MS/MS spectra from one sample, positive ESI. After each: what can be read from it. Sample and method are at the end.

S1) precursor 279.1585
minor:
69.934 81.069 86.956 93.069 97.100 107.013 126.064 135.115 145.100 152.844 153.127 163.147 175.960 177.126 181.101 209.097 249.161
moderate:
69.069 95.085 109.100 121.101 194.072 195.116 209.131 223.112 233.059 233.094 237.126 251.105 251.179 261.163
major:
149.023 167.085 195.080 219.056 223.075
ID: Ion formula C16H23O4+; adduct and structure open. Class: Benzene and substituted derivatives. Estimated probability 0.99. Eluted at 19.4 min.
Assigned peaks: 69.069 C5H9+; 81.069 C6H9+; 93.069 C7H9+; 95.085 C7H11+; 97.100 C7H13+; 109.100 C8H13+; 121.101 C9H13+; 145.100 C11H13+; 149.023 C8H5O3+; 153.127 C10H17O+; 163.147 C12H19+; 167.085 C13H11+; 181.101 C14H13+ (loss of C2H10O4); 195.080 C14H11O+ (loss of C2H12O3); 195.116 C15H15+ (loss of CH8O4)

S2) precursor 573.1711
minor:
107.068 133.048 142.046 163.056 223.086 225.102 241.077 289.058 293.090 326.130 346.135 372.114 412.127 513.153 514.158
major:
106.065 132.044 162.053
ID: [M+H]+ of C29H22F6N4O2; best candidate, uncertain: O=C(Nc1ccc(Cc2ccc(NC(=O)Nc3ccccc3C(F)(F)F)cc2)cc1)Nc1ccccc1C(F)(F)F. Estimated probability 0.56. Eluted at 19.5 min.
Assigned peaks: 106.065 C7H8N+; 162.053 C7H7F3N+; 289.058 C15H8F3N2O+; 293.090 C15H12F3N2O+; 412.127 C22H17F3N3O2+
Ranked candidates for C29H22F6N4O2 [M+H]+: O=C(Nc1ccc(Cc2ccc(NC(=O)Nc3ccccc3C(F)(F)F)cc2)cc1)Nc1ccccc1C(F)(F)F: 56%; O=C(Nc1ccc(Cc2ccc(NC(=O)Nc3cccc(C(F)(F)F)c3)cc2)cc1)Nc1cccc(C(F)(F)F)c1: 11%; other: 33%

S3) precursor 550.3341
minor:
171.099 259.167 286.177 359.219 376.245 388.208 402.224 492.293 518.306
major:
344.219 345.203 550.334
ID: Likely formula C28H49NO8 ([M+Na]+, ion C28H49NNaO8+). Estimated probability 0.76. Eluted at 19.6 min.
Assigned peaks: 344.219 C19H31NNaO3+; 345.203 C19H30NaO4+; 518.306 C27H45NNaO7+ (loss of CH4O); 550.334 C28H49NNaO8+ precursor

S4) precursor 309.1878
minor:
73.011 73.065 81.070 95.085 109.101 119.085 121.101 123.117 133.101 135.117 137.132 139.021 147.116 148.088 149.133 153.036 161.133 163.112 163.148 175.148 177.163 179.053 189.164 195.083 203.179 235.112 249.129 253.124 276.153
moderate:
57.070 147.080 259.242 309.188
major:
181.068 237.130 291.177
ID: Best ion formula, uncertain: C18H29O2S+. Estimated probability 0.82. Eluted at 19.6 min.
Assigned peaks: 57.070 C4H9+; 139.021 C7H7OS+; 147.080 C10H11O+; 179.053 C10H11OS+; 181.068 C10H13OS+; 237.130 C14H21OS+ (loss of C4H8O); 253.124 C14H21O2S+ (loss of C4H8); 291.177 C18H27OS+ (loss of H2O); 309.188 C18H29O2S+ precursor

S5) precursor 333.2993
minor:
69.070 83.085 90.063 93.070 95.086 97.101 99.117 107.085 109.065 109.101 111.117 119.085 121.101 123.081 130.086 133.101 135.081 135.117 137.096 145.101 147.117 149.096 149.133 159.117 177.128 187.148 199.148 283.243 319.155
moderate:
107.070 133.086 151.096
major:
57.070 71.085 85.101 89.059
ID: Tentatively 2-[2-(2-tridecoxyethoxy)ethoxy]ethanol, CCCCCCCCCCCCCOCCOCCOCCO or a related isomer (C19H40O4, [M+H]+). Estimated probability 0.63. Eluted at 19.8 min.
Assigned peaks: 57.070 C4H9+; 71.085 C5H11+; 85.101 C6H13+; 107.070 C4H11O3+; 119.085 C9H11+; 137.096 C9H13O+; 151.096 C6H15O4+
Ranked candidates for C19H40O4 [M+H]+: 2-[2-(2-tridecoxyethoxy)ethoxy]ethanol, CCCCCCCCCCCCCOCCOCCOCCO: 63%; 2-[2-[2-(11-methyldodecoxy)ethoxy]ethoxy]ethanol, CC(C)CCCCCCCCCCOCCOCCOCCO: 4%; other: 33%

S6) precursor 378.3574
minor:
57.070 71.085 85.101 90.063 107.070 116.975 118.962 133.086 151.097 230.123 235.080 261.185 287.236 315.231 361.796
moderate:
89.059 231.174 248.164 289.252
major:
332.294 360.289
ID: Likely formula C21H44O4 ([M+NH4]+, ion C21H48NO4+). Eluted at 19.9 min.

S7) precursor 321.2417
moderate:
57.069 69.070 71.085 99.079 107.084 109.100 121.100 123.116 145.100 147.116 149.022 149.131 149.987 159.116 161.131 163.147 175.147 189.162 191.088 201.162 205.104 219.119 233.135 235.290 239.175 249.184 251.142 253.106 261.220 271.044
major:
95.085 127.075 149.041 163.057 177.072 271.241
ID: Best ion formula, uncertain: C20H33O3+. A better scan would help confirm this. Eluted at 20.1 min.

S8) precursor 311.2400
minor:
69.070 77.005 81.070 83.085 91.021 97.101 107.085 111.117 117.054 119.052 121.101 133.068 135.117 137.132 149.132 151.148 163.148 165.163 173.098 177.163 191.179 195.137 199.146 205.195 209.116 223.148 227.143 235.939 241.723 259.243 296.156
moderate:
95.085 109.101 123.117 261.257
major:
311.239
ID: Small ions: 165.163 C12H21+, 163.148 C12H19+, 151.148 C11H19+, 149.132 C11H17+, 137.132 C10H17+, 135.117 C10H15+, 123.117 C9H15+, 121.101 C9H13+, 111.117 C8H15+, 109.101 C8H13+, 107.085 C8H11+, 97.101 C7H13+, 95.085 C7H11+, 83.085 C6H11+, 81.070 C6H9+, 69.070 C5H9+. Tentative formulas, best first: C19H35OS+, score 0.38. Eluted at 20.1 min.

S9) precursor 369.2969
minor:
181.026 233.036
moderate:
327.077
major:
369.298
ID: Ion formula C20H42NaO4+; adduct and structure open. Another ion of the same compound would help confirm this. Eluted at 20.3 min.

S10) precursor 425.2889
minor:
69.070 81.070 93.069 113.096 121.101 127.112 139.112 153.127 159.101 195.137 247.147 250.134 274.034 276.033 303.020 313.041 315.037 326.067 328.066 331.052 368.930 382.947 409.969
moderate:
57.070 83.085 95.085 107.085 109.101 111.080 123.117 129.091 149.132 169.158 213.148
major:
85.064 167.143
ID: Best ion formula, uncertain: C24H41O6+. Estimated probability 0.88. Eluted at 20.3 min.
Assigned peaks: 57.070 C4H9+; 69.070 C5H9+; 81.070 C6H9+; 83.085 C6H11+; 85.064 C5H9O+; 95.085 C7H11+; 107.085 C8H11+; 109.101 C8H13+; 111.080 C7H11O+; 121.101 C9H13+; 123.117 C9H15+; 127.112 C8H15O+; 129.091 C7H13O2+; 139.112 C9H15O+; 149.132 C11H17+; 167.143 C11H19O+; 169.158 C11H21O+; 195.137 C12H19O2+; 213.148 C12H21O3+

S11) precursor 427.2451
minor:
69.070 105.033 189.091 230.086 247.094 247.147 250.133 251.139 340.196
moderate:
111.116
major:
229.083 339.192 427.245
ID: Likely formula C24H36O5 ([M+Na]+, ion C24H36NaO5+). Class: Benzene and substituted derivatives. A better scan would help confirm this. Estimated probability 0.84. Eluted at 20.4 min.
Assigned peaks: 111.116 C8H15+; 189.091 C12H13O2+; 229.083 C12H14NaO3+; 339.192 C20H28NaO3+ (loss of C4H8O2); 427.245 C24H36NaO5+ precursor
Ranked candidates for C24H36O5 [M+Na]+: CCCCC(CC)COC(=O)c1ccccc1C(=O)OCC(CC)CCC(C)=O (in silico): 7%; 2-O-octanoyl 1-O-octyl benzene-1,2-dicarboxylate, CCCCCCCCOC(=O)c1ccccc1C(=O)OC(=O)CCCCCCC: 4%; other: 89%

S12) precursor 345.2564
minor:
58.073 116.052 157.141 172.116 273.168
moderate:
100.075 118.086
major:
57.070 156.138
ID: Small ions: 156.138 C9H18NO+, 118.086 C5H12NO2+, 100.075 C5H10NO+, 57.070 C4H9+. Tentative formulas, best first: C18H37N2O2S+, score 0.22. Eluted at 20.5 min.

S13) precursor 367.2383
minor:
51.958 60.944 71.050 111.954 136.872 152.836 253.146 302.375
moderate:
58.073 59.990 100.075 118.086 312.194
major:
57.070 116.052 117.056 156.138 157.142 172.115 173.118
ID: Small ions: 156.138 C9H18NO+, 118.086 C5H12NO2+, 100.075 C5H10NO+, 57.070 C4H9+. Eluted at 20.5 min.

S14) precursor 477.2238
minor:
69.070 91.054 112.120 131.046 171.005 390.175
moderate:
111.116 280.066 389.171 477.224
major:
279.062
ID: Tentatively CC(C)C(=O)OCC(C)(C)C(OC(=O)c1ccccc1C(=O)OCc1ccccc1)C(C)C or a related isomer (C27H34O6, [M+Na]+). Class: Benzene and substituted derivatives. Estimated probability 0.56. Eluted at 20.6 min.
Assigned peaks: 69.070 C5H9+; 111.116 C8H15+; 279.062 C15H12NaO4+; 389.171 C23H26NaO4+ (loss of C4H8O2); 477.224 C27H34NaO6+ precursor
Ranked candidates for C27H34O6 [M+Na]+: CC(C)C(=O)OCC(C)(C)C(OC(=O)c1ccccc1C(=O)OCc1ccccc1)C(C)C: 56%; CCCC(=O)OCC(C)(C)C(OC(=O)c1ccccc1C(=O)OCc1ccccc1)C(C)C: 8%; CC(C)C(=O)OC(C(C)C)C(C)(C)COC(=O)c1ccccc1C(=O)OCc1ccccc1 (in silico): 3%; other: 33%

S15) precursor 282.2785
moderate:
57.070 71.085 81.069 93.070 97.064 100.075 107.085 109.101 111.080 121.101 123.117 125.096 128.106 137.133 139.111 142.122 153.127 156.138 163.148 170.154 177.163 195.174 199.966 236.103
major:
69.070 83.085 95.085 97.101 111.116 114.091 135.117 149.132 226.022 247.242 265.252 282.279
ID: A weak lead: FA 18:1 amide, C18H35NO, [M+H]+. Estimated probability 0.51. Eluted at 20.7 min.
Assigned peaks: 57.070 C4H9+; 69.070 C5H9+; 71.085 C5H11+; 81.069 C6H9+; 83.085 C6H11+; 93.070 C7H9+; 95.085 C7H11+; 97.064 C6H9O+; 97.101 C7H13+; 100.075 C5H10NO+; 107.085 C8H11+; 109.101 C8H13+; 111.080 C7H11O+; 111.116 C8H15+; 114.091 C6H12NO+; 121.101 C9H13+; 123.117 C9H15+; 125.096 C8H13O+; 128.106 C7H14NO+; 135.117 C10H15+; 137.133 C10H17+; 139.111 C9H15O+; 142.122 C8H16NO+; 149.132 C11H17+; 153.127 C10H17O+; 156.138 C9H18NO+; 170.154 C10H20NO+; 195.174 C13H23O+ (loss of C5H13N); 247.242 C18H31+ (loss of H2O + NH3); 265.252 C18H33O+ (loss of NH3); 282.279 C18H36NO+ precursor

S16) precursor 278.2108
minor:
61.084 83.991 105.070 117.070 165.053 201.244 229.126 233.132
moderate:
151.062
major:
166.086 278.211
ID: Likely 2-Ethylhexyl 4-(dimethylamino)benzoate, CCCCC(CC)COC(=O)c1ccc(N(C)C)cc1 (C17H27NO2, [M+H]+). Class: Benzene and substituted derivatives. Estimated probability 0.80. Eluted at 20.7 min.
Assigned peaks: 151.062 C8H9NO2+•; 166.086 C9H12NO2+ (piece *OC(=O)c1ccc(N(C)C)cc1); 278.211 C17H28NO2+ precursor
Ranked candidates for C17H27NO2 [M+H]+: 2-Ethylhexyl 4-(dimethylamino)benzoate, CCCCC(CC)COC(=O)c1ccc(N(C)C)cc1: 80%; octyl 4-(dimethylamino)benzoate, CCCCCCCCOC(=O)c1ccc(N(C)C)cc1: 11%; other: 9%

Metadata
MS platform: Q Exactive
Study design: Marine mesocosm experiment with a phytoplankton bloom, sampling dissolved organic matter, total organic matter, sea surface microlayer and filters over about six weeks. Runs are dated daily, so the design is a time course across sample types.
Run type: blank
Dataset: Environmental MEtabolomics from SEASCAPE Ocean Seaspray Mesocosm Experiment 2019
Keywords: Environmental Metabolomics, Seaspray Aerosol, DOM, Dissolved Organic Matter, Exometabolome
